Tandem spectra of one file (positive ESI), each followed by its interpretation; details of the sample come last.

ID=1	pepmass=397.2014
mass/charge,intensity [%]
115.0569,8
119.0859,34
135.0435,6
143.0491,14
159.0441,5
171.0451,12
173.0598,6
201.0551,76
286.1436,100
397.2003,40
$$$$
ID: The ion is C24H29O5+. This scan alone may not settle the call. RT = 0.6 min.
Fragment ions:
119.0859: C9H11+
135.0435: C8H7O2+
143.0491: C10H7O+
159.0441: C10H7O2+
171.0451: C11H7O2+
173.0598: C11H9O2+
201.0551: C12H9O3+
397.2003: C24H29O5+ (precursor)
Chance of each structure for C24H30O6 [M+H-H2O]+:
Dimethyldibenzylidene sorbitol, Cc1ccc(C2OC3COC(c4ccc(C)c(C)c4)OC3C(C(O)CO)O2)cc1C 0.17
Cc1ccc(C)c(C2OC3COC(c4cc(C)ccc4C)OC3C(C(O)CO)O2)c1 0.06
not listed 0.77

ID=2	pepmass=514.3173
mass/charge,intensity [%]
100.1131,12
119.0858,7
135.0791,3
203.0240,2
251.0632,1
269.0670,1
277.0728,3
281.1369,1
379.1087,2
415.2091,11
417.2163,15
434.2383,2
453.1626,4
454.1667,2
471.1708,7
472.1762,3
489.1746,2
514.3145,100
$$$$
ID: By mass alone: 119.0858 C9H11+, 100.1131 C6H14N+. Formula: undetermined. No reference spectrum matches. RT = 0.6 min

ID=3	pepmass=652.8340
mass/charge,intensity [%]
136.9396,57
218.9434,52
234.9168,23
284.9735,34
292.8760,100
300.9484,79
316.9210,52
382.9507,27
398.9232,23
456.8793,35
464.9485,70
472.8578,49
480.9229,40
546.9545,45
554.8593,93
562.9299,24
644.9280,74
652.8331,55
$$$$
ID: Reads as inorganic or metal-containing ion. RT = 0.4 min

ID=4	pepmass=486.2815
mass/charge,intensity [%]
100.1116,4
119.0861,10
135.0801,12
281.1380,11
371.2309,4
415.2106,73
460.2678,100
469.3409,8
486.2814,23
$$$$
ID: By mass alone: 119.0861 C9H11+. Tentative formulas, best first: C21H45NO9P+ (74% of fragment height); C28H40NO6+ (74% of fragment height). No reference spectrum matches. RT = 0.6 min

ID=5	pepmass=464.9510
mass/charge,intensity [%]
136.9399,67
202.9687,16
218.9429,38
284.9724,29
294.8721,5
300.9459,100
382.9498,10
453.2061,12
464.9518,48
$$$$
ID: Reads as inorganic or metal-containing ion. RT = 0.4 min

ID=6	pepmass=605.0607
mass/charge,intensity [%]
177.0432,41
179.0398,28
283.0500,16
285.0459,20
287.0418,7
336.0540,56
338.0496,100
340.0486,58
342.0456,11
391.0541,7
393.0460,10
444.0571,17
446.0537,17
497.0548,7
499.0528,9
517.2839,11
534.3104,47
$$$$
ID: Reads as inorganic or metal-containing ion. This scan alone may not settle the call. RT = 0.3 min

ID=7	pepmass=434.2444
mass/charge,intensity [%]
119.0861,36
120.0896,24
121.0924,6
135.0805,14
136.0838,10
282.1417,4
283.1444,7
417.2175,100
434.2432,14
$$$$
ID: Losses from the precursor: NH3 to 417.2175. By mass alone: 119.0861 C9H11+. Tentative formulas, best first: C26H32N3O3+ (79% of fragment height). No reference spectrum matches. RT = 0.6 min

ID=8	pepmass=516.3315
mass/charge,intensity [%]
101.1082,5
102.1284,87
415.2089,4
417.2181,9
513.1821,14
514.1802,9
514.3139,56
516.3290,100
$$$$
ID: By mass alone: 102.1284 C6H16N+, 101.1082 C5H13N2+. Tentative formulas, best first: C30H46NO6+ (45% of fragment height). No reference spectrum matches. RT = 0.6 min

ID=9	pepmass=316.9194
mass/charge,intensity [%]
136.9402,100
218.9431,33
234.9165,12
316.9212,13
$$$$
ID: Probably not a sample metabolite as such: salt cluster ion, C4H9O8PNaK2+. RT = 0.5 min

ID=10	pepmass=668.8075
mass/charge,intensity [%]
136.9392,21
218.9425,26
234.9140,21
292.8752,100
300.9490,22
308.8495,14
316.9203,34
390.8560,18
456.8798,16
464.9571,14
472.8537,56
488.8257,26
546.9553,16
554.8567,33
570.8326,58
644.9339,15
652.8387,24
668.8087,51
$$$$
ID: Reads as inorganic or metal-containing ion. RT = 0.4 min

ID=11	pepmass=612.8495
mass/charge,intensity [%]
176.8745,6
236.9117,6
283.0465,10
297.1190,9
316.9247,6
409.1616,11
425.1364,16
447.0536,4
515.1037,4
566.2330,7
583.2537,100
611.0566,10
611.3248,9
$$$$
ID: Reads as inorganic or metal-containing ion. This scan alone may not settle the call. RT = 0.5 min

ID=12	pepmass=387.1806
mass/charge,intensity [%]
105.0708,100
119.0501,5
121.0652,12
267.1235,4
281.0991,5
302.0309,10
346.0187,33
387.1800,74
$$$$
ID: C22H27O6+; most likely C22H26O6 as [M+H]+. No structure assigned. This scan alone may not settle the call. RT = 0.5 min.
Fragment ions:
105.0708: C8H9+
119.0501: C8H7O+
121.0652: C8H9O+
267.1235: C14H19O5+
387.1800: C22H27O6+ (precursor)
Chance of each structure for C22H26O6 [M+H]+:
Cc1ccc(C2OC3COC(c4ccc(C)cc4)OC3C(C(O)CO)O2)cc1 0.27
Cc1ccc(COC2OC3COC(c4ccc(C)cc4)OC3C(O)C2O)cc1 0.08
Cc1ccccc1C1OC2COC(c3ccccc3C)OC2C(C(O)CO)O1 0.04
Cc1ccc(C2OCC(C(O)C(O)C3COC(c4ccc(C)cc4)O3)O2)cc1 0.03
Cc1ccc(C2OCC(C3OC(c4ccc(C)cc4)OC3C(O)CO)O2)cc1 0.03
not listed 0.55

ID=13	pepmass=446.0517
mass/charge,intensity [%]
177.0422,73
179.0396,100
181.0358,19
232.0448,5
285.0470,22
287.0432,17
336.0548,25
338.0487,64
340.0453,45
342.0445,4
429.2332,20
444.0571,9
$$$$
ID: Tentative formulas, best first: C12H20N3O11S2+ (86% of fragment height). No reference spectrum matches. RT = 0.3 min

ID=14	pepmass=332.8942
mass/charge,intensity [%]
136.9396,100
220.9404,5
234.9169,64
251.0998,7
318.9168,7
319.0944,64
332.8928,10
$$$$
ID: Reads as inorganic or metal-containing ion. RT = 0.5 min

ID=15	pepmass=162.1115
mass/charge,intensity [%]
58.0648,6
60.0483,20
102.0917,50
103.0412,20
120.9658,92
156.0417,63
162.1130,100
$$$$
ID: Ion formula probably C7H16NO3+. This scan alone may not settle the call. Some main peaks are unassigned, so the spectrum may be mixed. RT = 0.4 min

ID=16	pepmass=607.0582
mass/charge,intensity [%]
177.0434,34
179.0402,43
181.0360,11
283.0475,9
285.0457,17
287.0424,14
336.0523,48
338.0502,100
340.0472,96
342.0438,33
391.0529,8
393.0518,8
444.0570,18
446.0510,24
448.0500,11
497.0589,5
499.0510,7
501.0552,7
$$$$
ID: Reads as inorganic or metal-containing ion. This scan alone may not settle the call. RT = 0.3 min

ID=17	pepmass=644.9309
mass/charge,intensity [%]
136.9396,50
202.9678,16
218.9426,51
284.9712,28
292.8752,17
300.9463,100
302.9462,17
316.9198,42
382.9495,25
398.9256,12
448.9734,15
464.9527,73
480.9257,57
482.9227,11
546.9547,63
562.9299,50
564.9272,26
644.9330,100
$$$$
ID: Reads as inorganic or metal-containing ion. RT = 0.4 min

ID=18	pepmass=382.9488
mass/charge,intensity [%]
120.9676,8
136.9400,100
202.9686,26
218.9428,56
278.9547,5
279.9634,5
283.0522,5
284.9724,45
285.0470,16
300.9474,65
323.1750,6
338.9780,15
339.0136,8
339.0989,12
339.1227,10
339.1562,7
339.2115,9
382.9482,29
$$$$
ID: Reads as inorganic or metal-containing ion. RT = 0.5 min

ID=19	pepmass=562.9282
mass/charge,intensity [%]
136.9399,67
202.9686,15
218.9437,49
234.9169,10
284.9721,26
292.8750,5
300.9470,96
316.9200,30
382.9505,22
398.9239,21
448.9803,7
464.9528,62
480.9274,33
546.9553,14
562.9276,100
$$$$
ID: Reads as inorganic or metal-containing ion. RT = 0.4 min

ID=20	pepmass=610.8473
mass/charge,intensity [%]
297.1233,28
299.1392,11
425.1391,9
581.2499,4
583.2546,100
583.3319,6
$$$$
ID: Reads as inorganic or metal-containing ion. This scan alone may not settle the call. RT = 0.5 min

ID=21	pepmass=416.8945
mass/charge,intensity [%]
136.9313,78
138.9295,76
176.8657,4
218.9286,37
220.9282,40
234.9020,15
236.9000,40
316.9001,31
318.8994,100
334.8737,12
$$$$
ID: Reads as inorganic or metal-containing ion. RT = 0.4 min

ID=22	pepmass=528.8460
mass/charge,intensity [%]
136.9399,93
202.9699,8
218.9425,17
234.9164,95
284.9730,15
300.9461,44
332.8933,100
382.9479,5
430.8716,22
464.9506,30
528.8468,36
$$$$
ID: Reads as inorganic or metal-containing ion. RT = 0.4 min

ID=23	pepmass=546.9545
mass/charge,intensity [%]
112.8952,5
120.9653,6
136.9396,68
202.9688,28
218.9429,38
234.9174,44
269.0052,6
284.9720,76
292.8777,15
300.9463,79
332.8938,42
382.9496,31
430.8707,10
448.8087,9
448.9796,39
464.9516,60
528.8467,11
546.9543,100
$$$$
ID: Reads as inorganic or metal-containing ion. RT = 0.4 min

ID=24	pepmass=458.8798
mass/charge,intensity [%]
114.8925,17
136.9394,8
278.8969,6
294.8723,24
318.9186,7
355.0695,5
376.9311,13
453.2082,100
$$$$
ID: Reads as inorganic or metal-containing ion. RT = 0.4 min

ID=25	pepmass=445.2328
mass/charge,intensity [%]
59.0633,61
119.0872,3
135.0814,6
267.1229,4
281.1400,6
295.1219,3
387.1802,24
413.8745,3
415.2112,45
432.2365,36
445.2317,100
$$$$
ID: The ion is C24H33N2O6+. This ion alone may not settle the call. RT = 0.5 min

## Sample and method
Sample: run type: pooled QC
Project: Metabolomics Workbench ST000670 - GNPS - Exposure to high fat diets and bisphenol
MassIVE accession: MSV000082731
